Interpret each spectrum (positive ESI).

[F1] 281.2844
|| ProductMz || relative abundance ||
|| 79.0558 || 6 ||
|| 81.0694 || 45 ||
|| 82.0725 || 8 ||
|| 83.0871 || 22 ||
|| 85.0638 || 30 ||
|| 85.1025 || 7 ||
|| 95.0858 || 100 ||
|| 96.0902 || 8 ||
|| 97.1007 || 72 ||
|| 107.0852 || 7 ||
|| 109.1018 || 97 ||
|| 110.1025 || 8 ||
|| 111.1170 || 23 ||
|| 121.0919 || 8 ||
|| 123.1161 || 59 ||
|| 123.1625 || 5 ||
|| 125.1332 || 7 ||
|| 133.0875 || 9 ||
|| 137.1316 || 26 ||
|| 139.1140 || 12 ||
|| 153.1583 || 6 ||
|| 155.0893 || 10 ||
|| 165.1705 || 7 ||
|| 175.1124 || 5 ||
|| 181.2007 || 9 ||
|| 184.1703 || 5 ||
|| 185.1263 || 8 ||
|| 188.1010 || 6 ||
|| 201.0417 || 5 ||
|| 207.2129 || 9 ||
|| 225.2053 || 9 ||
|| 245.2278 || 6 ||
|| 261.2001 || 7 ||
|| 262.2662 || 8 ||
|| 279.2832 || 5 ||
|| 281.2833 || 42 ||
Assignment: Tentative composition C19H37O+. This scan alone may not settle the call. Eluted at 336 s.
Fragment ions: 81.0694 = C6H9+; 95.0858 = C7H11+; 97.1007 = C7H13+; 107.0852 = C8H11+; 109.1018 = C8H13+; 111.1170 = C8H15+; 123.1161 = C9H15+; 125.1332 = C9H17+; 281.2833 = C19H37O+ precursor

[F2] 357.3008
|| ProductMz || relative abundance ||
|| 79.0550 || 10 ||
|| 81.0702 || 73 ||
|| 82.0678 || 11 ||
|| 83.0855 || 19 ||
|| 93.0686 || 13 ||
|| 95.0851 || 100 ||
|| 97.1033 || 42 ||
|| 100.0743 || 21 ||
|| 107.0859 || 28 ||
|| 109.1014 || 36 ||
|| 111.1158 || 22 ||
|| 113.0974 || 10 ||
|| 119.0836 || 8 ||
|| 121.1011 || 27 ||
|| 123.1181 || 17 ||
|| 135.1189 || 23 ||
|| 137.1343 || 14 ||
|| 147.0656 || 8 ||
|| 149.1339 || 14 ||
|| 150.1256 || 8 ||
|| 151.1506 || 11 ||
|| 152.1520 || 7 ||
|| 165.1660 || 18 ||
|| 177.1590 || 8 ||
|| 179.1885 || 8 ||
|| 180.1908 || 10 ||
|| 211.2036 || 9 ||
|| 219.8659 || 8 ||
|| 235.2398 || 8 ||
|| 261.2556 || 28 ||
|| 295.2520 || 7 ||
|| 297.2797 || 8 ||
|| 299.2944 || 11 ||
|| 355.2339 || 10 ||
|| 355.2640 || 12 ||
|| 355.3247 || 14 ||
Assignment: Ion C21H41O4+, likely [M+H]+ of C21H40O4; structure open. This scan alone may not settle the call. Eluted at 336 s.
Fragment ions: 79.0550 = C6H7+; 81.0702 = C6H9+; 83.0855 = C6H11+; 95.0851 = C7H11+; 107.0859 = C8H11+; 109.1014 = C8H13+; 121.1011 = C9H13+; 147.0656 = C6H11O4+; 297.2797 = C19H37O2+; 299.2944 = C19H39O2+

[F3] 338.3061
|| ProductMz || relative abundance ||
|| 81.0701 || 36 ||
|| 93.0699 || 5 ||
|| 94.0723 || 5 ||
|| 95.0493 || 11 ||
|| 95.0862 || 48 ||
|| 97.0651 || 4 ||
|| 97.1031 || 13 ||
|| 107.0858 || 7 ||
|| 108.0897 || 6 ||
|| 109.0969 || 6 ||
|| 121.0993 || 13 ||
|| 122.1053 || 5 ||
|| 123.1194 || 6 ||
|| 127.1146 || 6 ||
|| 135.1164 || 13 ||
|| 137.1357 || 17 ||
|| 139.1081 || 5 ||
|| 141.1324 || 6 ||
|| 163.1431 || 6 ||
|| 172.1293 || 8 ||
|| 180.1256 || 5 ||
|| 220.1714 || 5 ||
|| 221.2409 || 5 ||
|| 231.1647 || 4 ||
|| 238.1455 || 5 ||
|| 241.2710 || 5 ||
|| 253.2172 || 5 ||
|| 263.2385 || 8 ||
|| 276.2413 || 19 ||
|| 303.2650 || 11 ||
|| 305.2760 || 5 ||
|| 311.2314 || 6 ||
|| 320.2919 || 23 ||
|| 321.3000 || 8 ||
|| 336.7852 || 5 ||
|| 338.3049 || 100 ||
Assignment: The ion is C21H40NO2+. Eluted at 337 s.

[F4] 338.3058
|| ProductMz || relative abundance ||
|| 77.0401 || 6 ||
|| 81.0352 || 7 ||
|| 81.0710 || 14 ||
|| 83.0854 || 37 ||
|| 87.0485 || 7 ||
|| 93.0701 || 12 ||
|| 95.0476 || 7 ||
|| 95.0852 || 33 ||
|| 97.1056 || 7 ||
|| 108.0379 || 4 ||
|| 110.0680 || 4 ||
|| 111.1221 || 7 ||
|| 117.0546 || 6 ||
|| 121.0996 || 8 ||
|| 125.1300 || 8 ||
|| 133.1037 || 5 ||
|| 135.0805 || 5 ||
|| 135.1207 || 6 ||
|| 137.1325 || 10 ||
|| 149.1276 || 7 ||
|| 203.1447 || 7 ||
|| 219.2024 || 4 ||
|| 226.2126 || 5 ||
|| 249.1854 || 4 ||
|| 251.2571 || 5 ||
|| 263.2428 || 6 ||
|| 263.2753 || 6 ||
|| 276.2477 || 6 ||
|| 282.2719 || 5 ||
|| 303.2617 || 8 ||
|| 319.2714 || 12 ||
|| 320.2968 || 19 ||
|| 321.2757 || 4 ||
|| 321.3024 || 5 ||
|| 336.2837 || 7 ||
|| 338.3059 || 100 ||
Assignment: The ion is C21H40NO2+. Eluted at 339 s.

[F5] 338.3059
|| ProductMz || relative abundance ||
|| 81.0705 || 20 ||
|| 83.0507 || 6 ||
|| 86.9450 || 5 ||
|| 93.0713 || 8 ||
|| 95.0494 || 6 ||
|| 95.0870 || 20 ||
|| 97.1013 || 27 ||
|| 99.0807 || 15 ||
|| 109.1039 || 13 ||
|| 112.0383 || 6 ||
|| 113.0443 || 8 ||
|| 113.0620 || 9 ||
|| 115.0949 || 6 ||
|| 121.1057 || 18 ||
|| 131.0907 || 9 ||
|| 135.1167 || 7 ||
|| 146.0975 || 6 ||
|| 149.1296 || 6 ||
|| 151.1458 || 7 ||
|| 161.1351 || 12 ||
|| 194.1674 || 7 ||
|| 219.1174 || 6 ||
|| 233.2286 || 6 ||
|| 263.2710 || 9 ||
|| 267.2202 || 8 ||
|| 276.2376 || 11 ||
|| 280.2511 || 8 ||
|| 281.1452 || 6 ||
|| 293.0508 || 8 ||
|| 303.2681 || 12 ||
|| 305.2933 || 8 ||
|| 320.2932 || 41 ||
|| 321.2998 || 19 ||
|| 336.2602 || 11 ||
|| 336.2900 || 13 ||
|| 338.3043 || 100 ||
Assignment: The ion is C21H40NO2+. Eluted at 340 s.

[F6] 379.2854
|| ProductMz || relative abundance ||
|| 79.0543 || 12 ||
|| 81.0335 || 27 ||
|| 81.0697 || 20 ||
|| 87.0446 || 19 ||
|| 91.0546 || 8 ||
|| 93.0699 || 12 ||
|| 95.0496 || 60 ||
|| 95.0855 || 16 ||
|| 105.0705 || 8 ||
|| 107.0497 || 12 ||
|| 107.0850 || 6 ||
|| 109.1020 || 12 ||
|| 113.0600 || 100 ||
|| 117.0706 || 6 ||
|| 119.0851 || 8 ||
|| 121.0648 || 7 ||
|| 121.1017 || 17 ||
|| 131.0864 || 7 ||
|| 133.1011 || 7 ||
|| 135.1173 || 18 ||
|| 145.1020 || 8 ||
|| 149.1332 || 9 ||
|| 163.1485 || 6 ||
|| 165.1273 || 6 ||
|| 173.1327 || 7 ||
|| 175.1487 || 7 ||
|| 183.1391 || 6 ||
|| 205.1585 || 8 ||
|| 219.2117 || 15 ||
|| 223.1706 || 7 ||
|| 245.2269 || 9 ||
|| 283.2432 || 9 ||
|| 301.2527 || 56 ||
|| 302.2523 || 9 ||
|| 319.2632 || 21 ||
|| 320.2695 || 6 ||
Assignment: Tentatively Persenone A, CCCCCC=CCC=CCCCCCC=CC(=O)CC(O)COC(C)=O or a related isomer (C23H38O4, [M+H]+). Eluted at 344 s.
Ranked candidates for C23H38O4 [M+H]+: Persenone A, CCCCCC=CCC=CCCCCCC=CC(=O)CC(O)COC(C)=O 0.52; other 0.48
Fragment ions: 79.0543 = C6H7+; 81.0335 = C5H5O+; 81.0697 = C6H9+; 87.0446 = C4H7O2+; 91.0546 = C7H7+; 93.0699 = C7H9+; 95.0496 = C6H7O+; 95.0855 = C7H11+; 105.0705 = C8H9+; 107.0497 = C7H7O+; 107.0850 = C8H11+; 109.1020 = C8H13+; 113.0600 = C6H9O2+; 117.0706 = C9H9+; 119.0851 = C9H11+; 121.0648 = C8H9O+; 121.1017 = C9H13+; 131.0864 = C10H11+; 133.1011 = C10H13+; 135.1173 = C10H15+; 145.1020 = C11H13+; 149.1332 = C11H17+; 163.1485 = C12H19+; 165.1273 = C11H17O+; 173.1327 = C13H17+; 175.1487 = C13H19+; 183.1391 = C11H19O2+; 205.1585 = C14H21O+; 219.2117 = C16H27+; 223.1706 = C14H23O2+; 245.2269 = C18H29+; 283.2432 = C21H31+; 301.2527 = C21H33O+; 319.2632 = C21H35O2+

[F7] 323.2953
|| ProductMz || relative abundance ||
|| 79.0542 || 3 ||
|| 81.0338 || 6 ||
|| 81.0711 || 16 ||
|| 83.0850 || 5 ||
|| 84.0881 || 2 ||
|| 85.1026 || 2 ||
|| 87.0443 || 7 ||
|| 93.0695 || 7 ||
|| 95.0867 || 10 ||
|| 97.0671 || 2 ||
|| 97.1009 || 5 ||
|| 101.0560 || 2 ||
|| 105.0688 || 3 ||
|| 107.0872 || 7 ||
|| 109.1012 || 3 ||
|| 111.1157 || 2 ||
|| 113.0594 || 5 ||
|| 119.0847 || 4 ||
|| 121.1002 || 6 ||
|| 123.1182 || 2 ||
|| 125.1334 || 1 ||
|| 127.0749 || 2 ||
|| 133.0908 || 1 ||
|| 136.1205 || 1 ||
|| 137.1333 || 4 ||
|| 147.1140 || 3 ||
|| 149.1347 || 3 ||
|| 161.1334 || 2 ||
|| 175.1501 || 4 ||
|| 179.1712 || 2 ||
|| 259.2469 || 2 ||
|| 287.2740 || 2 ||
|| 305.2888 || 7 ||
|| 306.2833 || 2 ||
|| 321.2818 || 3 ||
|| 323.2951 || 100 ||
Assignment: The ion is C21H39O2+. This scan alone may not settle the call. Eluted at 355 s.

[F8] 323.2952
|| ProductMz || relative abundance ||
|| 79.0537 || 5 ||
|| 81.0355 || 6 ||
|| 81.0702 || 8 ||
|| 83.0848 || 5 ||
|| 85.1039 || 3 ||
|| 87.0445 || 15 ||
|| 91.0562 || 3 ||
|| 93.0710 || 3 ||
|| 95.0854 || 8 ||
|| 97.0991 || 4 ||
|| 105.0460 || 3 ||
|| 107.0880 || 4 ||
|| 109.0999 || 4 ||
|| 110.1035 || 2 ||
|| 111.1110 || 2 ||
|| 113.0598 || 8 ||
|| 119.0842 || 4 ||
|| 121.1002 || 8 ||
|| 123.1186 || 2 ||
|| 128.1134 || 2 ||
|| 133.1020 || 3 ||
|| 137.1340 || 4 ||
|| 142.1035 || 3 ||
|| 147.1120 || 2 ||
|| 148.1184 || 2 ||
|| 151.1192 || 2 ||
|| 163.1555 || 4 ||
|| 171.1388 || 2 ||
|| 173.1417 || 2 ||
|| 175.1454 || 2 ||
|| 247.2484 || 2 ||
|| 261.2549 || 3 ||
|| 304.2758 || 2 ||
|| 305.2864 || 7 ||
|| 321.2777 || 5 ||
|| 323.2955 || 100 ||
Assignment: The ion is C21H39O2+. Eluted at 357 s.

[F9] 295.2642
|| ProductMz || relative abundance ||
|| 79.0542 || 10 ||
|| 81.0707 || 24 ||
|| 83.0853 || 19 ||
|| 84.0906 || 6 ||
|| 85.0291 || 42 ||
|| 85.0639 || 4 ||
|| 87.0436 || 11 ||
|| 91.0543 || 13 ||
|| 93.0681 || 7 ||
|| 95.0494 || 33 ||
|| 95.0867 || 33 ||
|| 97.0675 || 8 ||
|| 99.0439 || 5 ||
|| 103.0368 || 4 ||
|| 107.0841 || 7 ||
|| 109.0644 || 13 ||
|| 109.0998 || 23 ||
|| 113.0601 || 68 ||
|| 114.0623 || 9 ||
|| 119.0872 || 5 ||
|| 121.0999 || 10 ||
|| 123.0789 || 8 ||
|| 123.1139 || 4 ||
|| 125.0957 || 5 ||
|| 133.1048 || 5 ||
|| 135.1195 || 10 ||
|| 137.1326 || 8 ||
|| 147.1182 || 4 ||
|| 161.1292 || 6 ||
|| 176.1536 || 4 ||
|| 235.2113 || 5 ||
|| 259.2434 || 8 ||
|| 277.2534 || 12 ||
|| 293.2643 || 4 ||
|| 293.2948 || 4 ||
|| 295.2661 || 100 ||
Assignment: Mass differences fit H2O to 277.2534, 2 H2O to 259.2434. Low-mass fragments fit 137.1326 C10H17+, 113.0601 C6H9O2+, 99.0439 C5H7O2+, 95.0494 C6H7O+, 91.0543 C7H7+, 85.0291 C4H5O2+, 83.0853 C6H11+, 79.0542 C6H7+. No formula scored well. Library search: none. Eluted at 371 s.

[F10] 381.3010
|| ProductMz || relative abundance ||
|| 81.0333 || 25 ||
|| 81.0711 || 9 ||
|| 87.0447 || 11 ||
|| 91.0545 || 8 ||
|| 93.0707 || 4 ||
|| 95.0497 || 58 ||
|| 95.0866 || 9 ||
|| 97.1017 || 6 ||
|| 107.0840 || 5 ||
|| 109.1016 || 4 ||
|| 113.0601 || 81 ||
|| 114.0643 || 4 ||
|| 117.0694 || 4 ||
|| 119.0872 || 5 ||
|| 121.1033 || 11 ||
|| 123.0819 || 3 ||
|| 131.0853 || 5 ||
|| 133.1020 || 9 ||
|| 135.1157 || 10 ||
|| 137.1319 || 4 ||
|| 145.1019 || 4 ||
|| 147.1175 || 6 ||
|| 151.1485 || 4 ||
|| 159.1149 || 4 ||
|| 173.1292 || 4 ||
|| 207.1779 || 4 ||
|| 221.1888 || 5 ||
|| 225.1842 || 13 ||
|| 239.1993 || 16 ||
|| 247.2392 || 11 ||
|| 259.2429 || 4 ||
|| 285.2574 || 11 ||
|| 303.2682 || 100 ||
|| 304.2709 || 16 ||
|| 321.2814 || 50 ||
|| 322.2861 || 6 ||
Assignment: Tentative composition C23H41O4+. This scan alone may not settle the call. Eluted at 374 s.
Ranked candidates for C23H40O4 [M+H]+: Persin, CCCCCC=CCC=CCCCCCCCC(=O)CC(O)COC(C)=O 0.12; [(5E,12Z)-2-hydroxy-4-oxohenicosa-5,12-dienyl] acetate, CCCCCCCCC=CCCCCCC=CC(=O)CC(O)COC(C)=O 0.03; [(2R,5E,15Z)-2-hydroxy-4-oxohenicosa-5,15-dienyl] acetate, CCCCCC=CCCCCCCCCC=CC(=O)CC(O)COC(C)=O 0.03; other 0.82
Fragment ions: 81.0333 = C5H5O+; 87.0447 = C4H7O2+; 91.0545 = C7H7+; 95.0497 = C6H7O+; 95.0866 = C7H11+; 97.1017 = C7H13+; 109.1016 = C8H13+; 113.0601 = C6H9O2+; 131.0853 = C10H11+; 133.1020 = C10H13+; 147.1175 = C11H15+; 151.1485 = C11H19+; 285.2574 = C21H33+; 303.2682 = C21H35O+

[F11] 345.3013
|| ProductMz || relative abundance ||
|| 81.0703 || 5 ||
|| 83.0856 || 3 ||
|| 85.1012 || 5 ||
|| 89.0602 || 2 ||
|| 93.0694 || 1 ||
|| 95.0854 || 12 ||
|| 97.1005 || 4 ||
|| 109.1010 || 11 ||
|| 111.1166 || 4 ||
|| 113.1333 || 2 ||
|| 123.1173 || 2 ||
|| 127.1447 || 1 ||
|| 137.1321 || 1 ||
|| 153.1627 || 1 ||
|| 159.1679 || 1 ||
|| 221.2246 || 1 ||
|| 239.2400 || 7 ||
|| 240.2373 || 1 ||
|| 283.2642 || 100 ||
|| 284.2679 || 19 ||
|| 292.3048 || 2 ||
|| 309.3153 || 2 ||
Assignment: [M+H]+ of C20H40O4; probably 2-(2-hydroxyethoxy)ethyl hexadecanoate, CCCCCCCCCCCCCCCC(=O)OCCOCCO or a near isomer. Class: Fatty Acyls. Eluted at 384 s.
Ranked candidates for C20H40O4 [M+H]+: 2-(2-hydroxyethoxy)ethyl hexadecanoate, CCCCCCCCCCCCCCCC(=O)OCCOCCO 0.78; other 0.22
Fragment ions: 81.0703 = C6H9+; 85.1012 = C6H13+; 95.0854 = C7H11+; 97.1005 = C7H13+; 109.1010 = C8H13+; 283.2642 = C18H35O2+

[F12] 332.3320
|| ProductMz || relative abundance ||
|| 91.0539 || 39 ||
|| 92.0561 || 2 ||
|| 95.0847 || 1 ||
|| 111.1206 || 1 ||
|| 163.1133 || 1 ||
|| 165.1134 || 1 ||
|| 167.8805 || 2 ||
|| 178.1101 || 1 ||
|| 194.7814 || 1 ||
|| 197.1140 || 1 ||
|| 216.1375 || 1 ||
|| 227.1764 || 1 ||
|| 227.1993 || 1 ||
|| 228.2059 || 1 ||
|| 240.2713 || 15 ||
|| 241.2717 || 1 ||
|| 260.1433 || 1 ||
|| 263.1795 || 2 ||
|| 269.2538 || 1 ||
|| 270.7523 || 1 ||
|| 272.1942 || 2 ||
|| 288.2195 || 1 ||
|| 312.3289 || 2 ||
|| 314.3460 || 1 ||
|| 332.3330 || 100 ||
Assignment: [M]+ of C23H42N; probably Benzyl-dimethyl-tetradecylammonium, CCCCCCCCCCCCCC[N+](C)(C)Cc1ccccc1 or a near isomer. This scan alone may not settle the call. Eluted at 391 s.
Ranked candidates for C23H42N [M]+: Benzyl-dimethyl-tetradecylammonium, CCCCCCCCCCCCCC[N+](C)(C)Cc1ccccc1 0.87; other 0.13
Fragment ions: 91.0539 = C7H7+; 332.3330 = C23H42N+ precursor

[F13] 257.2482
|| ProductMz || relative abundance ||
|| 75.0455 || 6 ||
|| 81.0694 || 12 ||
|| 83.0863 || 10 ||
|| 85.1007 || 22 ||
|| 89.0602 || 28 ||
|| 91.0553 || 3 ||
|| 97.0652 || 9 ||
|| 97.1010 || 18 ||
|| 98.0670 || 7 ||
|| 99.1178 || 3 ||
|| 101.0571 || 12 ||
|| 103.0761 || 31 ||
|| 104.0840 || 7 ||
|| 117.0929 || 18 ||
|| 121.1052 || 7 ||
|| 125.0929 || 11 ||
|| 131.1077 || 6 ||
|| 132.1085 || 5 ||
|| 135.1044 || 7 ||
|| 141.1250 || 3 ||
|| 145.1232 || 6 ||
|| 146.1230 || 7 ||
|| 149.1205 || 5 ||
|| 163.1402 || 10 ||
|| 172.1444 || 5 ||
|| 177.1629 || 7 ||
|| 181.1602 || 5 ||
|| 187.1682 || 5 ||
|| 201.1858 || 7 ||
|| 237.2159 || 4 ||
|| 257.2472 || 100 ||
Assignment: Ion C16H33O2+, likely [M+H]+ of C16H32O2; structure open. Eluted at 396 s.
Ranked candidates for C16H32O2 [M+H]+: Methyl pentadecanoate, CCCCCCCCCCCCCCC(=O)OC 0.25; Ethyl myristate, CCCCCCCCCCCCCC(=O)OCC 0.06; other 0.69
Fragment ions: 81.0694 = C6H9+; 83.0863 = C6H11+; 85.1007 = C6H13+; 97.0652 = C6H9O+; 97.1010 = C7H13+; 99.1178 = C7H15+; 103.0761 = C5H11O2+; 131.1077 = C7H15O2+; 145.1232 = C8H17O2+; 201.1858 = C12H25O2+; 257.2472 = C16H33O2+ precursor

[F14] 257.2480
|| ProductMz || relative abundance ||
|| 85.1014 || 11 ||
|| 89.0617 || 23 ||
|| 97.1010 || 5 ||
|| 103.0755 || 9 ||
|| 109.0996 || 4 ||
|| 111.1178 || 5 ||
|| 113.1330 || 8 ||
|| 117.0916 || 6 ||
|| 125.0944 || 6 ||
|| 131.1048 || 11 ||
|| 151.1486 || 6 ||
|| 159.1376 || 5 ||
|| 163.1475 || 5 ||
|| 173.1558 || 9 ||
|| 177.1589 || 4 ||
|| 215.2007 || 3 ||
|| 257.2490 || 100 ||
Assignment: Ion C16H33O2+, likely [M+H]+ of C16H32O2; structure open. Eluted at 398 s.

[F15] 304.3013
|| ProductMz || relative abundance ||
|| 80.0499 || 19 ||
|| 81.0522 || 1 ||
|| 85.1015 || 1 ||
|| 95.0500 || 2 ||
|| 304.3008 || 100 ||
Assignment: [M]+ of C21H38N; probably Cetylpyridinium, CCCCCCCCCCCCCCCC[n+]1ccccc1 or a near isomer. Class: Pyridines and derivatives. This scan alone may not settle the call. Eluted at 404 s.
Ranked candidates for C21H38N [M]+: Cetylpyridinium, CCCCCCCCCCCCCCCC[n+]1ccccc1 0.83; other 0.17
Fragment ions: 80.0499 = C5H6N+; 85.1015 = C6H13+; 304.3008 = C21H38N+ precursor

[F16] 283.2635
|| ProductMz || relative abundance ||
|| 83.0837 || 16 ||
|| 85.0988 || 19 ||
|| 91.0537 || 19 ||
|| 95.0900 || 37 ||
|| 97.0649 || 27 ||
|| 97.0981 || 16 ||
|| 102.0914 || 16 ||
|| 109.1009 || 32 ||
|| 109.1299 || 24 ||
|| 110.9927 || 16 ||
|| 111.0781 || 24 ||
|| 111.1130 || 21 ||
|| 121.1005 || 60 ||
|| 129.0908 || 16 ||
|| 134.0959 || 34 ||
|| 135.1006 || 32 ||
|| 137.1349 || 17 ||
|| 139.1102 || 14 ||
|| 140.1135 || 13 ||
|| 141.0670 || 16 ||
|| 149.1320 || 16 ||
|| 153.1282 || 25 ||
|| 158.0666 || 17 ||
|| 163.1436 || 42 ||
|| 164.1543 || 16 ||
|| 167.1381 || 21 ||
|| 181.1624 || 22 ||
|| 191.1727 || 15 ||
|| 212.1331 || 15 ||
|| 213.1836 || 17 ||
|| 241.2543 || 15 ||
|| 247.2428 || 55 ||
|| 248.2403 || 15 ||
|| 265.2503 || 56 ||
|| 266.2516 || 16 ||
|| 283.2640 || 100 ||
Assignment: The ion is C18H35O2+. Possibly formed in the source. Eluted at 405 s.

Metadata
Source: Homo sapiens
MS platform: maXis
Method: maXis QTOF LC-MS
Treatment: diet with fewer than 10 types of plants
Study: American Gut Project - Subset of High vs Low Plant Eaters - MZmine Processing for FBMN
